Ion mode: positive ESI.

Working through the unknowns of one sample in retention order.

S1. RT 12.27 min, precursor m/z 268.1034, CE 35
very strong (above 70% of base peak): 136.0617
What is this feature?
Best ion formula, uncertain: C10H14N5O4+. (p = 0.73).
Peaks: 136.0617 C5H6N5+
Ranked candidates for C10H13N5O4 [M+H]+: 0.07 2-(hydroxymethyl)-5-(2-imino-1H-purin-9-yl)oxolane-3,4-diol, N=c1nc2c(c[nH]1)ncn2C1OC(CO)C(O)C1O; 0.04 Adenosine, Nc1ncnc2c1ncn2C1OC(CO)C(O)C1O; 0.03 Nc1nncc2c1ncn2C1OC(CO)C(O)C1O; 0.86 none of these

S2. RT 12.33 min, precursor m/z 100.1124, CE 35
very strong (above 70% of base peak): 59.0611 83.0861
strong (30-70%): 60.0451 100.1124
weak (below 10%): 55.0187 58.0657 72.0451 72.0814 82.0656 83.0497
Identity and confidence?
The ion is C6H14N+.

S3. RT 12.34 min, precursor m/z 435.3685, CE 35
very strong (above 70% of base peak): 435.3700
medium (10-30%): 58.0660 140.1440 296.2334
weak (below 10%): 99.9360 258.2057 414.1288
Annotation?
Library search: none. Formula candidates: C25H47N4O2+ 0.39. Small ions: 140.1440 C9H18N+, 58.0660 C3H8N+.
